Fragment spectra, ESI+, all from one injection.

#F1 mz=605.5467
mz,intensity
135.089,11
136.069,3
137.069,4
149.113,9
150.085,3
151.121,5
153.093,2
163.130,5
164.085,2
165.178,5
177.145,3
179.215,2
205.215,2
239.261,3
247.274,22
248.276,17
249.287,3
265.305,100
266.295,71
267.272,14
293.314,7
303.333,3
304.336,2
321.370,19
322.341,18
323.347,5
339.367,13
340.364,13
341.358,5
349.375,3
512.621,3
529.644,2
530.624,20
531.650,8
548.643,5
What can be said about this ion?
Ion formula C39H73O4+; adduct and structure open. A better scan would help confirm this. Elutes at 71.3 min.

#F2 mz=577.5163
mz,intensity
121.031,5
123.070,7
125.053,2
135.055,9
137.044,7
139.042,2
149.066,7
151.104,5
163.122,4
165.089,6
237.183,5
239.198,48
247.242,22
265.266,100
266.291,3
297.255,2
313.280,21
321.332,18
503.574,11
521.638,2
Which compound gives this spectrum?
Ion formula C37H69O4+; adduct and structure open. A better scan would help confirm this. Some main peaks are unassigned, so the spectrum may be mixed. Elutes at 71.3 min.

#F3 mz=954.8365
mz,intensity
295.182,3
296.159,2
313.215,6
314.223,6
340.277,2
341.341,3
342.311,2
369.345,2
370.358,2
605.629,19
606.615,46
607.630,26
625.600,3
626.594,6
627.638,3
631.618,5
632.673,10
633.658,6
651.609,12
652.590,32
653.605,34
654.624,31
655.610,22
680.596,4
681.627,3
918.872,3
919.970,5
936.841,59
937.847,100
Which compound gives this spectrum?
Best ion formula, uncertain: C61H110NO6+. The selected precursor is its M+2 isotope peak. Elutes at 71.3 min.

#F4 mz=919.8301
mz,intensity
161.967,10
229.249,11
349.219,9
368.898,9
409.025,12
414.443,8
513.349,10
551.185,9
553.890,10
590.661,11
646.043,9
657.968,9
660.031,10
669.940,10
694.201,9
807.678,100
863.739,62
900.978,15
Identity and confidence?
Best ion formula, uncertain: C57H109N2O6+. The selected precursor is its M+2 isotope peak. Elutes at 71.3 min.

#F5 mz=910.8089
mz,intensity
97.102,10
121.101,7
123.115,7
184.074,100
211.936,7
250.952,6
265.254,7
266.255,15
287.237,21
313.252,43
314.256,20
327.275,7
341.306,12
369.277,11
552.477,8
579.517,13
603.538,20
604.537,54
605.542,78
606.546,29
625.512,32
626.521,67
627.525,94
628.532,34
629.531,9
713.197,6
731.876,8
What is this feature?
Small ions: 121.101 C9H13+, 97.102 C7H13+. No formula scored well. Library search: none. Elutes at 71.4 min.

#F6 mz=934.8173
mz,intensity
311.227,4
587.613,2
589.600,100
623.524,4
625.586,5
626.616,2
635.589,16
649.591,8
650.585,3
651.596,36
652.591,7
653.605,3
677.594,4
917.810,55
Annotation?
Best ion formula, uncertain: C61H108NO5+. A better scan would help confirm this. Elutes at 71.4 min.

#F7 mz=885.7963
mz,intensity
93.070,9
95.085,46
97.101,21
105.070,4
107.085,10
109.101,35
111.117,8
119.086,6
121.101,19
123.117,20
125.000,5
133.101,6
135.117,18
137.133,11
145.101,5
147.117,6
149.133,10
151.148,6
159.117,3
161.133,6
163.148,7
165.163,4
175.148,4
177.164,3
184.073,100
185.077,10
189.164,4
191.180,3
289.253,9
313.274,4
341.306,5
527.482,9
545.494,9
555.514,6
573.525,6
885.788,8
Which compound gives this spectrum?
Small ions: 163.148 C12H19+, 161.133 C12H17+, 151.148 C11H19+, 149.133 C11H17+, 147.117 C11H15+, 137.133 C10H17+, 135.117 C10H15+, 133.101 C10H13+, 123.117 C9H15+, 121.101 C9H13+, 119.086 C9H11+, 111.117 C8H15+, 109.101 C8H13+, 107.085 C8H11+, 97.101 C7H13+, 95.085 C7H11+, 93.070 C7H9+. No formula scored well. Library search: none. Elutes at 71.4 min.

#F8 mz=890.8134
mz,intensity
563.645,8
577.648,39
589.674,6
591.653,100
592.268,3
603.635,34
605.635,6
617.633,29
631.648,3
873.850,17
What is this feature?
Ion formula C56H108NO6+; adduct and structure open. A better scan would help confirm this. Elutes at 71.5 min.

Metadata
Organism or sample type: Homo sapiens
Instrument: LTQ Orbitrap Velos
Method: lipidomics, positive mode
Treatment: MERS-CoV delta16 mutant infection
Time: 0 hours
Material: Calu-3 2B4 cells
Project: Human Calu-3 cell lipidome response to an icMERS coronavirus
